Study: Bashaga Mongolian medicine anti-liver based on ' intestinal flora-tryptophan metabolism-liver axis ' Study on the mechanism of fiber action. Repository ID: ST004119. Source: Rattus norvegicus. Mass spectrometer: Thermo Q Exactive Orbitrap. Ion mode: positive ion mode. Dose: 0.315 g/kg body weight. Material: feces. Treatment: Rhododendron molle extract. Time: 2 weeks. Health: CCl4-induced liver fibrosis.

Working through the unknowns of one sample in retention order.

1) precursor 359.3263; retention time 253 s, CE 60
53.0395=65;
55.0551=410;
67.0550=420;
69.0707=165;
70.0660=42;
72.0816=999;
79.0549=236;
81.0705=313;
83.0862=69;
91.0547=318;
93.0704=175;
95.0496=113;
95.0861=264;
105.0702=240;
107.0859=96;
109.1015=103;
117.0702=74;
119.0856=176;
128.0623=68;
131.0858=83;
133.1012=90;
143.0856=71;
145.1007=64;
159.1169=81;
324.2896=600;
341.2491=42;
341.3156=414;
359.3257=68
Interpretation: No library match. No formula scored well. Precursor loses H2O + NH3 to 324.2896. By mass alone: 143.0856 C11H11+, 133.1012 C10H13+, 131.0858 C10H11+, 119.0856 C9H11+, 117.0702 C9H9+, 109.1015 C8H13+, 107.0859 C8H11+, 105.0702 C8H9+, 95.0861 C7H11+, 95.0496 C6H7O+, 93.0704 C7H9+, 91.0547 C7H7+, 83.0862 C6H11+, 81.0705 C6H9+, 79.0549 C6H7+, 72.0816 C4H10N+, 67.0550 C5H7+. Often a marker: 91.0547 (benzyl or tropylium); isomers are possible.

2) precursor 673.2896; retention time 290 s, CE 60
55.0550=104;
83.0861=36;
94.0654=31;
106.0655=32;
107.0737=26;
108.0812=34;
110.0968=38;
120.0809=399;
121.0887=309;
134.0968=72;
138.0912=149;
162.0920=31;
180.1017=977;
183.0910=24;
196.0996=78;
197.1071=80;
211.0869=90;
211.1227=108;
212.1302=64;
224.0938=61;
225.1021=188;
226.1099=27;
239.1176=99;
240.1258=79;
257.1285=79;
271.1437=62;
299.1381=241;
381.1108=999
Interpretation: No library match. No formula scored well. By mass alone: 134.0968 C9H12N+, 120.0809 C8H10N+. Often a marker: 120.0809 (phenylalanine immonium); isomers are possible.

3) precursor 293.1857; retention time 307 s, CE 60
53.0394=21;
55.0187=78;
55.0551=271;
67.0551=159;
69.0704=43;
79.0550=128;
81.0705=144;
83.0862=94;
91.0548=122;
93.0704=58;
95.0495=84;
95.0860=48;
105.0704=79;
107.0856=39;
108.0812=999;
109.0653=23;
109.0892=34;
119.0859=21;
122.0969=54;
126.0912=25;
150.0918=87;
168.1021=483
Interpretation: Ion formula probably C16H25N2O3+. The call may need more than this one scan.
Fragment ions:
55.0187 C3H3O+
55.0551 C4H7+
67.0551 C5H7+
69.0704 C5H9+
79.0550 C6H7+
81.0705 C6H9+
83.0862 C6H11+
91.0548 C7H7+
93.0704 C7H9+
95.0495 C6H7O+
95.0860 C7H11+
105.0704 C8H9+
108.0812 C7H10N+
122.0969 C8H12N+
150.0918 C9H12NO+
168.1021 C9H14NO2+

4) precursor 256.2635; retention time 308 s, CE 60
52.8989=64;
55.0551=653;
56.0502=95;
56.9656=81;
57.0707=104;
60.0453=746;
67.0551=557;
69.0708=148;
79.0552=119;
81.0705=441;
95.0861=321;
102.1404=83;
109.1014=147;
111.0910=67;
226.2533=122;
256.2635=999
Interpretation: C16H34NO+; most likely C16H33NO as [M+H]+. No structure assigned.
Fragment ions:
55.0551 C4H7+
56.0502 C3H6N+
57.0707 C4H9+
60.0453 C2H6NO+
67.0551 C5H7+
69.0708 C5H9+
79.0552 C6H7+
81.0705 C6H9+
95.0861 C7H11+
109.1014 C8H13+
226.2533 C15H32N+ (CH2O lost)
256.2635 precursor

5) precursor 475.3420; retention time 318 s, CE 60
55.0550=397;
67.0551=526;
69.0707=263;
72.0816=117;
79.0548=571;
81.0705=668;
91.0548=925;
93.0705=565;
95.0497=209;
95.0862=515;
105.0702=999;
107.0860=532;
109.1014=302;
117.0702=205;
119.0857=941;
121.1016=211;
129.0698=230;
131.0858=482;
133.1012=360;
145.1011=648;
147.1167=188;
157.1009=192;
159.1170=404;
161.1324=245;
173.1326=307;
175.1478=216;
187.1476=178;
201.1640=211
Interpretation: Ion formula probably C29H47O5+.
Fragment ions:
55.0550 C4H7+
67.0551 C5H7+
69.0707 C5H9+
79.0548 C6H7+
81.0705 C6H9+
91.0548 C7H7+
93.0705 C7H9+
95.0497 C6H7O+
95.0862 C7H11+
105.0702 C8H9+
107.0860 C8H11+
109.1014 C8H13+
117.0702 C9H9+
119.0857 C9H11+
121.1016 C9H13+
129.0698 C10H9+
131.0858 C10H11+
133.1012 C10H13+
145.1011 C11H13+
147.1167 C11H15+
157.1009 C12H13+
159.1170 C12H15+
161.1324 C12H17+
173.1326 C13H17+
201.1640 C15H21+

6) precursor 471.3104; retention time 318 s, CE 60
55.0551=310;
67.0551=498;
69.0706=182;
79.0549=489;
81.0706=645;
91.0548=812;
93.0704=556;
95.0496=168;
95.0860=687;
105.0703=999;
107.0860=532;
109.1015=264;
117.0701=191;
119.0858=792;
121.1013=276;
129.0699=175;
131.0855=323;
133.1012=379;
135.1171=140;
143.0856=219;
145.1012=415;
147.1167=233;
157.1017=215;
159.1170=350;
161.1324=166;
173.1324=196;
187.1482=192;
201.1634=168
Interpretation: Ion formula probably C29H43O5+. The spectrum may be mixed.
Fragment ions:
55.0551 C4H7+
67.0551 C5H7+
69.0706 C5H9+
79.0549 C6H7+
81.0706 C6H9+
91.0548 C7H7+
93.0704 C7H9+
95.0496 C6H7O+
95.0860 C7H11+
105.0703 C8H9+
107.0860 C8H11+
109.1015 C8H13+
117.0701 C9H9+
119.0858 C9H11+
121.1013 C9H13+
129.0699 C10H9+
131.0855 C10H11+
133.1012 C10H13+
135.1171 C10H15+
143.0856 C11H11+
145.1012 C11H13+
147.1167 C11H15+
157.1017 C12H13+
159.1170 C12H15+
161.1324 C12H17+
173.1324 C13H17+
187.1482 C14H19+

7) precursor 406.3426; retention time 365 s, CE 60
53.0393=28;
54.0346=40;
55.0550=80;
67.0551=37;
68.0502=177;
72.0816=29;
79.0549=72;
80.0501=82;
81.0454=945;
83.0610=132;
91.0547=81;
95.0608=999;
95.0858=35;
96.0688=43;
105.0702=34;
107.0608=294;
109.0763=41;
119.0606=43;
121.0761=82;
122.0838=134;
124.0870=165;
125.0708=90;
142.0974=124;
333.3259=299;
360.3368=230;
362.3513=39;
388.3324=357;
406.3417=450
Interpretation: C24H44N3O2+; most likely C24H43N3O2 as [M+H]+. No structure assigned.
Fragment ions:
54.0346 C3H4N+
55.0550 C4H7+
68.0502 C4H6N+
79.0549 C6H7+
80.0501 C5H6N+
81.0454 C4H5N2+
83.0610 C4H7N2+
91.0547 C7H7+
95.0608 C5H7N2+
107.0608 C6H7N2+
109.0763 C6H9N2+
119.0606 C7H7N2+
121.0761 C7H9N2+
122.0838 C7H10N2+•
124.0870 C6H10N3+
125.0708 C6H9N2O+
142.0974 C6H12N3O+
406.3417 precursor

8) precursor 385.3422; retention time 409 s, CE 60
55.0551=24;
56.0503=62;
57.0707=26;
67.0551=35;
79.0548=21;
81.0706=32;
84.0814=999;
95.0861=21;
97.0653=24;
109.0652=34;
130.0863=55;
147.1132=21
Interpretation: C22H45N2O3+; most likely C22H44N2O3 as [M+H]+. No structure assigned. Likely class: Carboxylic acids and derivatives.
Fragment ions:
56.0503 C3H6N+
84.0814 C5H10N+
130.0863 C6H12NO2+
Candidates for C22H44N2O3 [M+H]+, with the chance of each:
2-amino-6-(hexadecanoylamino)hexanoic acid, CCCCCCCCCCCCCCCC(=O)NCCCCC(N)C(=O)O, p=18%
Lys-C16:0, CCCCCCCCCCCCCCCC(=O)NC(CCCCN)C(=O)O, p=12%
none of these, p=70%

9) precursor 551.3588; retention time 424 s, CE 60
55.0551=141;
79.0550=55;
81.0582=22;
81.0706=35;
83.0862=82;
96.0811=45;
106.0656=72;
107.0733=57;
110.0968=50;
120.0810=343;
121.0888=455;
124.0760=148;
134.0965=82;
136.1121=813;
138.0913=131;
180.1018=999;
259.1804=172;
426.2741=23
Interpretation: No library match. No formula scored well. By mass alone: 134.0965 C9H12N+, 124.0760 C7H10NO+, 120.0810 C8H10N+, 110.0968 C7H12N+, 106.0656 C7H8N+, 83.0862 C6H11+, 79.0550 C6H7+. Often a marker: 120.0810 (phenylalanine immonium); isomers are possible.

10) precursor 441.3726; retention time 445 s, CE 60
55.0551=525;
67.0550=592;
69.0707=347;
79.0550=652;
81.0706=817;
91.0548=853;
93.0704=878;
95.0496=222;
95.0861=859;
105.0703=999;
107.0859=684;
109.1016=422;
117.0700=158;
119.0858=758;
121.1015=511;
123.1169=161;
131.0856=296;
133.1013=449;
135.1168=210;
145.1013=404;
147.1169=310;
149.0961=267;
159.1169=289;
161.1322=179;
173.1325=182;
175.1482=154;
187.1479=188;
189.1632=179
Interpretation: C30H49O2+; most likely C30H48O2 as [M+H]+. No structure assigned. Likely class: Prenol lipids. The spectrum may be mixed.
Fragment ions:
55.0551 C4H7+
67.0550 C5H7+
69.0707 C5H9+
79.0550 C6H7+
81.0706 C6H9+
91.0548 C7H7+
93.0704 C7H9+
95.0496 C6H7O+
95.0861 C7H11+
105.0703 C8H9+
107.0859 C8H11+
109.1016 C8H13+
117.0700 C9H9+
119.0858 C9H11+
121.1015 C9H13+
123.1169 C9H15+
131.0856 C10H11+
133.1013 C10H13+
135.1168 C10H15+
145.1013 C11H13+
147.1169 C11H15+
149.0961 C10H13O+
159.1169 C12H15+
161.1322 C12H17+
173.1325 C13H17+
175.1482 C13H19+
Candidates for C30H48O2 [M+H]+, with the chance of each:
Soyaspongenol C, CC1(C)C=CC2(C)CCC3(C)C(=CCC4C5(C)CCC(O)C(C)(CO)C5CCC43C)C2C1, p=8%
betulone, C=C(C)C1CCC2(CO)CCC3(C)C(CCC4C5(C)CCC(=O)C(C)(C)C5CCC43C)C12, p=8%
allobetulone, CC1(C)CCC23CCC4(C)C(CCC5C6(C)CCC(=O)C(C)(C)C6CCC54C)C2C1OC3, p=6%
none of these, p=78%

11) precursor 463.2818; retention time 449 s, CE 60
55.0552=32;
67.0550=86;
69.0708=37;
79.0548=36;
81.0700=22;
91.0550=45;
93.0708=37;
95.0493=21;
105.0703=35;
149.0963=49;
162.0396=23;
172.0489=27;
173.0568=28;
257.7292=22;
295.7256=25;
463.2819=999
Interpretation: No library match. No formula scored well. By mass alone: 173.0568 C6H9N2O4+, 149.0963 C10H13O+, 105.0703 C8H9+, 95.0493 C6H7O+, 93.0708 C7H9+, 91.0550 C7H7+, 81.0700 C6H9+, 79.0548 C6H7+. Often a marker: 91.0550 (benzyl or tropylium); isomers are possible.

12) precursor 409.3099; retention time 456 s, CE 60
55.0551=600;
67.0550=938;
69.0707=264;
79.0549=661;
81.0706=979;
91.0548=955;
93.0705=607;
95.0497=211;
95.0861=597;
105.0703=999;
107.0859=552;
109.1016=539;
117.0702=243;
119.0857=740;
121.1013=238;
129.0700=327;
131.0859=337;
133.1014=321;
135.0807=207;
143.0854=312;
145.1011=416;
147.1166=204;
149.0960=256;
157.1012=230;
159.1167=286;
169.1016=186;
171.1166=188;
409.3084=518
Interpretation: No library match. Candidate ion formulas, none certain: C28H41O2+ (score 0.89, explains 69%). Under C28H41O2+: assigned ions: 171.1166 C13H15+, 169.1016 C13H13+, 159.1167 C12H15+, 157.1012 C12H13+, 149.0960 C10H13O+, 147.1166 C11H15+, 145.1011 C11H13+, 143.0854 C11H11+, 135.0807 C9H11O+, 133.1014 C10H13+, 131.0859 C10H11+, 129.0700 C10H9+, 121.1013 C9H13+, 119.0857 C9H11+, 117.0702 C9H9+, 109.1016 C8H13+, 107.0859 C8H11+, 105.0703 C8H9+, 95.0861 C7H11+, 95.0497 C6H7O+, 93.0705 C7H9+, 91.0548 C7H7+, 81.0706 C6H9+, 79.0549 C6H7+, 69.0707 C5H9+, 67.0550 C5H7+, 55.0551 C4H7+.

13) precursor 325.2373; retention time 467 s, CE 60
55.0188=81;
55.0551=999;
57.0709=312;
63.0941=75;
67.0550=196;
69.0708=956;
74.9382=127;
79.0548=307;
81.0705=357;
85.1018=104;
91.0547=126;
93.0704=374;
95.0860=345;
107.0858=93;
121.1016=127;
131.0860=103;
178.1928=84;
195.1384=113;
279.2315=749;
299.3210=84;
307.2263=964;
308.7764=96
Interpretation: C19H33O4+; most likely C19H32O4 as [M+H]+. No structure assigned.
Fragment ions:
55.0188 C3H3O+
55.0551 C4H7+
57.0709 C4H9+
67.0550 C5H7+
69.0708 C5H9+
79.0548 C6H7+
81.0705 C6H9+
85.1018 C6H13+
91.0547 C7H7+
93.0704 C7H9+
95.0860 C7H11+
107.0858 C8H11+
121.1016 C9H13+
131.0860 C10H11+
195.1384 C12H19O2+

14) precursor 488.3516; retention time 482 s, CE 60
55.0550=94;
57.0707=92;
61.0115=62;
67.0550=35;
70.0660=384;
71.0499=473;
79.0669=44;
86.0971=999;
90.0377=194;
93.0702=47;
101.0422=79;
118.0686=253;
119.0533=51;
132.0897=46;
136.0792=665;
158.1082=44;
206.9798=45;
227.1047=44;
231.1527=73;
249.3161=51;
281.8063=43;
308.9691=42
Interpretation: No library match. No formula scored well. By mass alone: 86.0971 C5H12N+, 71.0499 C4H7O+. Often a marker: 86.0971 (leucine or isoleucine immonium); isomers are possible.

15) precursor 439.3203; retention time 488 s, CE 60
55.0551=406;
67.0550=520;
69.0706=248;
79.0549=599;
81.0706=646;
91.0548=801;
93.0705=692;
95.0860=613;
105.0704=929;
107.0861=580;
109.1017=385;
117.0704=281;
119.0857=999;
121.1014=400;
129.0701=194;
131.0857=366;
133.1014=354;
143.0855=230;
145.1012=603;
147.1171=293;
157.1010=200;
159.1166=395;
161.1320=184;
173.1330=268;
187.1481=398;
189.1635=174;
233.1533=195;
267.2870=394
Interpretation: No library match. No formula scored well. By mass alone: 173.1330 C13H17+, 147.1171 C11H15+, 133.1014 C10H13+, 131.0857 C10H11+, 129.0701 C10H9+, 121.1014 C9H13+, 119.0857 C9H11+, 117.0704 C9H9+, 109.1017 C8H13+, 107.0861 C8H11+, 105.0704 C8H9+, 95.0860 C7H11+, 93.0705 C7H9+, 91.0548 C7H7+, 81.0706 C6H9+, 79.0549 C6H7+, 69.0706 C5H9+. Often a marker: 91.0548 (benzyl or tropylium); isomers are possible.

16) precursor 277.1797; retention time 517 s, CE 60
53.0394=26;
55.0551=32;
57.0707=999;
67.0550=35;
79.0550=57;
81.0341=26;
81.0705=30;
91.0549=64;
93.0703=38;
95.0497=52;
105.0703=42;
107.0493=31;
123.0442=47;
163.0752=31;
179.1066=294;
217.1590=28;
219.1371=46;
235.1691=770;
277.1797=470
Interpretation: C17H25O3+; most likely C17H24O3 as [M+H]+. No structure assigned.
Fragment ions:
57.0707 C4H9+
79.0550 C6H7+
91.0549 C7H7+
95.0497 C6H7O+
105.0703 C8H9+
123.0442 C7H7O2+
179.1066 C11H15O2+ (C6H10O lost)
277.1797 precursor
Candidates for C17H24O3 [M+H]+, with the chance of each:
(2,6-ditert-butyl-4-formylphenyl) acetate, CC(=O)Oc1c(C(C)(C)C)cc(C=O)cc1C(C)(C)C, p=38%
(2,4-ditert-butyl-6-formylphenyl) acetate, CC(=O)Oc1c(C=O)cc(C(C)(C)C)cc1C(C)(C)C, p=5%
(3,6-ditert-butyl-2-formylphenyl) acetate, CC(=O)Oc1c(C(C)(C)C)ccc(C(C)(C)C)c1C=O, p=3%
CC(=O)OC=C1C=C(C(C)(C)C)C(=O)C(C(C)(C)C)=C1, p=3%
none of these, p=51%

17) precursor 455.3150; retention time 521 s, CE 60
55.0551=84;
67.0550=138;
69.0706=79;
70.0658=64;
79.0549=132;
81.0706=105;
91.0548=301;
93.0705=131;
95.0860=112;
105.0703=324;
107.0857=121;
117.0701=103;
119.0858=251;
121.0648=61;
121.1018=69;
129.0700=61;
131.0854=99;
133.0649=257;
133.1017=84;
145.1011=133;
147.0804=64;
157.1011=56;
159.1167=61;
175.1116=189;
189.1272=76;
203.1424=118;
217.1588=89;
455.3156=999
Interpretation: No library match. No formula scored well. By mass alone: 133.1017 C10H13+, 133.0649 C9H9O+, 129.0700 C10H9+, 121.1018 C9H13+, 121.0648 C8H9O+, 119.0858 C9H11+, 117.0701 C9H9+, 107.0857 C8H11+, 105.0703 C8H9+, 95.0860 C7H11+, 93.0705 C7H9+, 91.0548 C7H7+, 81.0706 C6H9+, 79.0549 C6H7+, 70.0658 C4H8N+, 69.0706 C5H9+. Often a marker: 91.0548 (benzyl or tropylium), 70.0658 (proline immonium); isomers are possible.

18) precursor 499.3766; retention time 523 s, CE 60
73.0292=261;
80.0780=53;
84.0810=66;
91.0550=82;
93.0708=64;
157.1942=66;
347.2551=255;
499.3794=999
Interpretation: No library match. No formula scored well. By mass alone: 91.0550 C7H7+, 84.0810 C5H10N+, 73.0292 C3H5O2+. Often a marker: 91.0550 (benzyl or tropylium), 84.0810 (lysine or pipecolate immonium); isomers are possible.

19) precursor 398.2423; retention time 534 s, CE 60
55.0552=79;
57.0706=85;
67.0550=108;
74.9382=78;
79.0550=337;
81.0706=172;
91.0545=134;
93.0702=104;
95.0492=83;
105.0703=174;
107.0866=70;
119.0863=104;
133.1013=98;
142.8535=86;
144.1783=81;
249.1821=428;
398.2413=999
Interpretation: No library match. No formula scored well. By mass alone: 133.1013 C10H13+, 119.0863 C9H11+, 105.0703 C8H9+, 95.0492 C6H7O+, 93.0702 C7H9+, 91.0545 C7H7+, 81.0706 C6H9+, 79.0550 C6H7+, 57.0706 C4H9+. Often a marker: 91.0545 (benzyl or tropylium); isomers are possible.
